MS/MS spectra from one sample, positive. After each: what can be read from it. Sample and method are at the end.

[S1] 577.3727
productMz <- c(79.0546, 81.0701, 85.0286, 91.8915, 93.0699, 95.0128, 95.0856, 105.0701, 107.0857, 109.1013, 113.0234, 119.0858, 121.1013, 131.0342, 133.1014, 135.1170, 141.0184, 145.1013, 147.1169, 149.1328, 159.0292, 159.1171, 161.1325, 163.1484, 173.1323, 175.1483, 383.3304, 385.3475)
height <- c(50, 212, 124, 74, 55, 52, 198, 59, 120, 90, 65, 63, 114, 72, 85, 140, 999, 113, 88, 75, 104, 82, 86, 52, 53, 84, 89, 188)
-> Likely formula C33H52O8 ([M+H]+, ion C33H53O8+). Likely class: Steroids and steroid derivatives. (p = 0.74). Retention 260 s.
Peak formulas, by exact mass: 79.0546 = C6H7+ | 81.0701 = C6H9+ | 85.0286 = C4H5O2+ | 93.0699 = C7H9+ | 95.0128 = C5H3O2+ | 95.0856 = C7H11+ | 105.0701 = C8H9+ | 107.0857 = C8H11+ | 109.1013 = C8H13+ | 113.0234 = C5H5O3+ | 119.0858 = C9H11+ | 121.1013 = C9H13+ | 131.0342 = C5H7O4+ | 133.1014 = C10H13+ | 135.1170 = C10H15+ | 141.0184 = C6H5O4+ | 145.1013 = C11H13+ | 147.1169 = C11H15+ | 149.1328 = C11H17+ | 159.0292 = C6H7O5+ | 159.1171 = C12H15+ | 161.1325 = C12H17+ | 163.1484 = C12H19+ | 173.1323 = C13H17+ | 175.1483 = C13H19+ | 383.3304 = C27H43O+ | 385.3475 = C27H45O+
Possible structures for C33H52O8 [M+H]+ (probability): calcidiol 3-O-(beta-glucuronide), C=C1CCC(OC2OC(C(=O)O)C(O)C(O)C2O)CC1=CC=C1CCCC2(C)C1CCC2C(C)CCCC(C)(C)O (0.20) | calcidiol 25-O-(beta-glucuronide), C=C1CCC(O)CC1=CC=C1CCCC2(C)C1CCC2C(C)CCCC(C)(C)OC1OC(C(=O)O)C(O)C(O)C1O (0.04) | CC(CCCC(C)C1CCC2C3=CCC4CC(=O)CCC4(C)C3CCC21C)COC1OC(C(=O)O)C(O)C(O)C1O (in silico) (0.03) | something else (0.73)

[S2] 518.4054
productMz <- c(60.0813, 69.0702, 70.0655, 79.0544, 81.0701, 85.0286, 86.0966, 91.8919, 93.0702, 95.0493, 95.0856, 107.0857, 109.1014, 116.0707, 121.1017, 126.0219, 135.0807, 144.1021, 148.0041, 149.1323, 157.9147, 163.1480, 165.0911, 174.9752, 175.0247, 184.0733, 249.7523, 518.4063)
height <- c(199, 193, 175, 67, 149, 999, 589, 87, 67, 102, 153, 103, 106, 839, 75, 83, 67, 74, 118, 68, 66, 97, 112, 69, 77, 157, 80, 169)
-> Best ion formula, uncertain: C28H56NO7+. This spectrum alone may not be enough to confirm it. (p = 0.60). Retention 261 s.
Peak formulas, by exact mass: 69.0702 = C5H9+ | 79.0544 = C6H7+ | 81.0701 = C6H9+ | 85.0286 = C4H5O2+ | 93.0702 = C7H9+ | 95.0493 = C6H7O+ | 95.0856 = C7H11+ | 107.0857 = C8H11+ | 109.1014 = C8H13+ | 121.1017 = C9H13+ | 135.0807 = C9H11O+ | 149.1323 = C11H17+ | 163.1480 = C12H19+ | 165.0911 = C10H13O2+ | 175.0247 = C6H7O6+ | 184.0733 = C9H12O4+• | 518.4063 = C28H56NO7+ precursor

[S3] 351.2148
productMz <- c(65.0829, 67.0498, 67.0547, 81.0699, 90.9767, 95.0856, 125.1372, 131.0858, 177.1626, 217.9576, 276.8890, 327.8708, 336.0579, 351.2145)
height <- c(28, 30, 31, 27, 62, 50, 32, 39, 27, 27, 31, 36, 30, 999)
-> The ion is C18H32NaO5+. This ion alone may not settle the call. Retention 262 s.

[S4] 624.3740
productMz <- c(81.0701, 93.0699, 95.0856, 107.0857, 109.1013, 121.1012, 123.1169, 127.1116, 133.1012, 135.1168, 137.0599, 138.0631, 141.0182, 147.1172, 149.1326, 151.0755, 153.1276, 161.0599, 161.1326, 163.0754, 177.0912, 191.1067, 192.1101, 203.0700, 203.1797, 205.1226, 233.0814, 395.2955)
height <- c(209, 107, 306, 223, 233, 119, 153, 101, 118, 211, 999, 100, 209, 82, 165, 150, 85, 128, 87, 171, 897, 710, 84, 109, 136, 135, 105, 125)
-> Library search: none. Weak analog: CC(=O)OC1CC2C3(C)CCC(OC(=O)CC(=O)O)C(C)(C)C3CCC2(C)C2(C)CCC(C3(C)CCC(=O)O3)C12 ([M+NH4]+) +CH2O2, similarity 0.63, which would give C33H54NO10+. Tentative formulas, best first: C33H54NO10+ 0.36. By mass alone: 161.1326 C12H17+, 153.1276 C10H17O+, 151.0755 C9H11O2+, 149.1326 C11H17+, 147.1172 C11H15+, 141.0182 C6H5O4+, 137.0599 C8H9O2+, 135.1168 C10H15+, 133.1012 C10H13+, 127.1116 C8H15O+, 123.1169 C9H15+, 121.1012 C9H13+, 109.1013 C8H13+, 107.0857 C8H11+, 95.0856 C7H11+, 93.0699 C7H9+, 81.0701 C6H9+. Retention 270 s.

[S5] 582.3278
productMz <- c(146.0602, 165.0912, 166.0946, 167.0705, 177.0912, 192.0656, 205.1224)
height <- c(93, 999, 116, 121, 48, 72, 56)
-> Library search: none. No confident formula. By mass alone: 167.0705 C9H11O3+, 165.0912 C10H13O2+. Retention 270 s.

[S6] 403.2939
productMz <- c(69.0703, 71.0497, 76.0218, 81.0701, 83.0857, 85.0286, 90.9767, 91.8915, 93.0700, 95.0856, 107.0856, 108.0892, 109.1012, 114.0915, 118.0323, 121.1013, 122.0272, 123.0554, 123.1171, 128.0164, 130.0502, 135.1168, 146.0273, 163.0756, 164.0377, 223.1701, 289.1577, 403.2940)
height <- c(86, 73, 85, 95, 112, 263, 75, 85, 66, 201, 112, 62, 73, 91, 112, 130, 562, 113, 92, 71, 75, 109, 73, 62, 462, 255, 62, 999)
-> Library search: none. No confident formula. By mass alone: 135.1168 C10H15+, 130.0502 C5H8NO3+, 123.1171 C9H15+, 123.0554 C6H7N2O+, 121.1013 C9H13+, 114.0915 C6H12NO+, 109.1012 C8H13+, 107.0856 C8H11+, 95.0856 C7H11+, 93.0700 C7H9+, 85.0286 C4H5O2+, 83.0857 C6H11+, 81.0701 C6H9+, 71.0497 C4H7O+, 69.0703 C5H9+. Retention 271 s.

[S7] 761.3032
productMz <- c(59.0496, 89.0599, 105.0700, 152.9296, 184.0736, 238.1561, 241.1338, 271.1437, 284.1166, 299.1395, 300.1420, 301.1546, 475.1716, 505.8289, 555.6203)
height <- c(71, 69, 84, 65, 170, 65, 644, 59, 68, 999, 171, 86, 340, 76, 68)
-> Likely formula C39H44N4O12 ([M+H]+, ion C39H45N4O12+). Likely class: Tetrapyrroles and derivatives. (p = 0.89). Retention 273 s.
Peak formulas, by exact mass: 59.0496 = C3H7O+ | 89.0599 = C4H9O2+ | 105.0700 = C8H9+ | 184.0736 = C9H12O4+• | 238.1561 = C12H20N3O2+ | 241.1338 = C15H17N2O+ | 271.1437 = C16H19N2O2+ | 299.1395 = C17H19N2O3+ | 301.1546 = C17H21N2O3+ | 475.1716 = C23H27N2O9+
Possible structures for C39H44N4O12 [M+H]+ (probability): Bilirubin glucuronide, C=CC1=C(C)C(=Cc2[nH]c(Cc3[nH]c(C=C4NC(=O)C(C)=C4C=C)c(C)c3CCC(=O)O)c(CCC(=O)OC3OC(C(=O)O)C(O)C(O)C3O)c2C)NC1=O (0.25) | mono(glucosyluronic acid)bilirubin, C=CC1=C(C)C(=Cc2[nH]c(Cc3[nH]c(C=C4NC(=O)C(C)=C4C=C)c(C)c3CCC(=O)OC3OC(C(=O)O)C(O)C(O)C3O)c(CCC(=O)O)c2C)NC1=O (0.21) | C=CC1=C(C)C(=Cc2[nH]c(Cc3[nH]c(C=C4NC(=O)C(C)=C4C=C)c(C)c3CCC(=O)O)c(CCC(=O)OC3C(O)OC(C(=O)O)C(O)C3O)c2C)NC1=O (0.06) | something else (0.48)

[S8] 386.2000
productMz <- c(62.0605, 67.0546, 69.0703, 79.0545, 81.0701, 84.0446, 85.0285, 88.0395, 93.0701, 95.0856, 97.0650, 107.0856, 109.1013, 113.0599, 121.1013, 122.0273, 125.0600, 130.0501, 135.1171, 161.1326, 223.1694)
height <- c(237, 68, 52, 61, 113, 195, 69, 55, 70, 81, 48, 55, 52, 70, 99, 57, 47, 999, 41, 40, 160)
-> Likely formula C19H31NO5S ([M+H]+, ion C19H32NO5S+). Likely class: Carboxylic acids and derivatives. (p = 0.77). Retention 277 s.
Peak formulas, by exact mass: 62.0605 = C2H8NO+ | 67.0546 = C5H7+ | 69.0703 = C5H9+ | 79.0545 = C6H7+ | 81.0701 = C6H9+ | 84.0446 = C4H6NO+ | 85.0285 = C4H5O2+ | 88.0395 = C3H6NO2+ | 93.0701 = C7H9+ | 95.0856 = C7H11+ | 97.0650 = C6H9O+ | 107.0856 = C8H11+ | 109.1013 = C8H13+ | 113.0599 = C6H9O2+ | 121.1013 = C9H13+ | 122.0273 = C3H8NO2S+ | 125.0600 = C7H9O2+ | 130.0501 = C5H8NO3+ | 135.1171 = C10H15+ | 161.1326 = C12H17+ | 223.1694 = C14H23O2+

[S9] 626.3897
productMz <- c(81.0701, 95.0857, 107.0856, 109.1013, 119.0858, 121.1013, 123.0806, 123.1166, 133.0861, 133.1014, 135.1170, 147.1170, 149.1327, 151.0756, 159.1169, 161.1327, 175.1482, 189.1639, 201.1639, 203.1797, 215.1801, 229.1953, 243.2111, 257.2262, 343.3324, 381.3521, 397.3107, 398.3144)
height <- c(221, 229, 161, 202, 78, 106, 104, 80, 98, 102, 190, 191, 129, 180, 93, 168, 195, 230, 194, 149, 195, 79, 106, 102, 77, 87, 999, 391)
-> Best ion formula, uncertain: C33H56NO10+. This spectrum alone may not be enough to confirm it. (p = 0.68). Retention 278 s.
Peak formulas, by exact mass: 81.0701 = C6H9+ | 95.0857 = C7H11+ | 107.0856 = C8H11+ | 109.1013 = C8H13+ | 119.0858 = C9H11+ | 121.1013 = C9H13+ | 123.0806 = C8H11O+ | 123.1166 = C9H15+ | 133.0861 = C6H13O3+ | 133.1014 = C10H13+ | 135.1170 = C10H15+ | 147.1170 = C11H15+ | 149.1327 = C11H17+ | 151.0756 = C9H11O2+ | 159.1169 = C12H15+ | 161.1327 = C12H17+ | 175.1482 = C13H19+ | 189.1639 = C14H21+ | 201.1639 = C15H21+ | 203.1797 = C15H23+ | 215.1801 = C16H23+ | 229.1953 = C17H25+ | 243.2111 = C18H27+ | 257.2262 = C19H29+ | 381.3521 = C28H45+ | 397.3107 = C27H41O2+

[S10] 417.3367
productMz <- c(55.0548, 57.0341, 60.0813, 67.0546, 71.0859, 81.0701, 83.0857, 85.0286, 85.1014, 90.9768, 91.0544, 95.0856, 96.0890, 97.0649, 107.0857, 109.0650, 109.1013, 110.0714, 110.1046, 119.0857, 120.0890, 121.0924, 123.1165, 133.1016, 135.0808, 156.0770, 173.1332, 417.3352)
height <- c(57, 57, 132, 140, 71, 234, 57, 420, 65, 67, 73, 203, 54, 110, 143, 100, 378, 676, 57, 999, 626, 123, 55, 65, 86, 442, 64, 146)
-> Best ion formula, uncertain: C27H45O3+. (p = 0.56). Retention 279 s.
Peak formulas, by exact mass: 55.0548 = C4H7+ | 57.0341 = C3H5O+ | 67.0546 = C5H7+ | 71.0859 = C5H11+ | 81.0701 = C6H9+ | 83.0857 = C6H11+ | 85.0286 = C4H5O2+ | 85.1014 = C6H13+ | 91.0544 = C7H7+ | 95.0856 = C7H11+ | 97.0649 = C6H9O+ | 107.0857 = C8H11+ | 109.0650 = C7H9O+ | 109.1013 = C8H13+ | 119.0857 = C9H11+ | 123.1165 = C9H15+ | 133.1016 = C10H13+ | 135.0808 = C9H11O+ | 173.1332 = C13H17+ | 417.3352 = C27H45O3+ precursor
Possible structures for C27H44O3 [M+H]+ (probability): Secalciferol, C=C1CCC(O)CC1=CC=C1CCCC2(C)C1CCC2C(C)CCC(O)C(C)(C)O (0.14) | something else (0.86)

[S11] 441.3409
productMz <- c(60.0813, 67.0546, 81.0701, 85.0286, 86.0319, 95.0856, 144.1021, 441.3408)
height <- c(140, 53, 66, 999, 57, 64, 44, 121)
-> Likely the lipid CAR 18:2;O (C25H45NO5, [M+H]+). What was isolated is the M+1 isotope of that ion. (p = 0.76). Retention 281 s.

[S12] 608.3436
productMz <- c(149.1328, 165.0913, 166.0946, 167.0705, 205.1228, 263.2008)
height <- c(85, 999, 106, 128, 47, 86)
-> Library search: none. Tentative formulas, best first: C32H50NO10+ 0.64. Top candidate: [M+NH4]+ of C32H46O10. Under C32H50NO10+: fragments: 263.2008 C17H27O2+, 205.1228 C13H17O2+, 167.0705 C9H11O3+, 165.0913 C10H13O2+, 149.1328 C11H17+. Retention 283 s.

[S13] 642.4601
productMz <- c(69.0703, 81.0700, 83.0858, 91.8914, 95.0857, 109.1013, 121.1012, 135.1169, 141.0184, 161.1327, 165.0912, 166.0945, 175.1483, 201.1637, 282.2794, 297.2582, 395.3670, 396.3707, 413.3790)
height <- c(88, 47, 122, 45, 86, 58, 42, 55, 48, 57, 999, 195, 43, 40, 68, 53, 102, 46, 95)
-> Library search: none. No confident formula. By mass alone: 165.0912 C10H13O2+, 161.1327 C12H17+, 135.1169 C10H15+, 109.1013 C8H13+, 95.0857 C7H11+, 83.0858 C6H11+, 69.0703 C5H9+. Retention 284 s.

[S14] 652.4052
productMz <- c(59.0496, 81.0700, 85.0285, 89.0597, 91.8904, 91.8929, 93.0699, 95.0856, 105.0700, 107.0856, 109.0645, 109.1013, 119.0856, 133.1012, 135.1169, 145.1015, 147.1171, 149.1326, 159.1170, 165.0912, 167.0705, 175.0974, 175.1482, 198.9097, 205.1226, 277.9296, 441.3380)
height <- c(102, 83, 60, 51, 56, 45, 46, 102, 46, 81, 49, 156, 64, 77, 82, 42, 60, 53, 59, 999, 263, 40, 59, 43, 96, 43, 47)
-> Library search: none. Tentative formulas, best first: C35H58NO10+ 0.30. By mass alone: 167.0705 C9H11O3+, 165.0912 C10H13O2+, 159.1170 C12H15+, 149.1326 C11H17+, 147.1171 C11H15+, 135.1169 C10H15+, 133.1012 C10H13+, 119.0856 C9H11+, 109.1013 C8H13+, 107.0856 C8H11+, 95.0856 C7H11+, 89.0597 C4H9O2+, 85.0285 C4H5O2+, 81.0700 C6H9+, 59.0496 C3H7O+. Retention 285 s.

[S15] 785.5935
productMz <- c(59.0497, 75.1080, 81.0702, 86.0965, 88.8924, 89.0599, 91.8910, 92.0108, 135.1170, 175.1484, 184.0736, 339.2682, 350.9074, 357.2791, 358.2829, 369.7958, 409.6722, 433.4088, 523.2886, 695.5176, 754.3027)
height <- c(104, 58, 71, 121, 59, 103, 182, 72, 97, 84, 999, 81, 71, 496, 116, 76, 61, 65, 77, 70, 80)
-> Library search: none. No confident formula. By mass alone: 135.1170 C10H15+, 89.0599 C4H9O2+, 86.0965 C5H12N+, 81.0702 C6H9+. Retention 288 s.

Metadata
Source: Mus musculus
Mass spectrometer: Q Exactive
Preparation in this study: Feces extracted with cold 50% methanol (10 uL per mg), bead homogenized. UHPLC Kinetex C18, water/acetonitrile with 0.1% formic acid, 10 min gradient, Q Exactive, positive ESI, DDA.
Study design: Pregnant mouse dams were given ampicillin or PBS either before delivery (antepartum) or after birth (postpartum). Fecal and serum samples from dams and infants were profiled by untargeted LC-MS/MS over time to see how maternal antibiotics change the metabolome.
Method: C18 positive mode DDA Q Exactive
Material: feces
Project: Maternal Infant Mouse Antibiotics
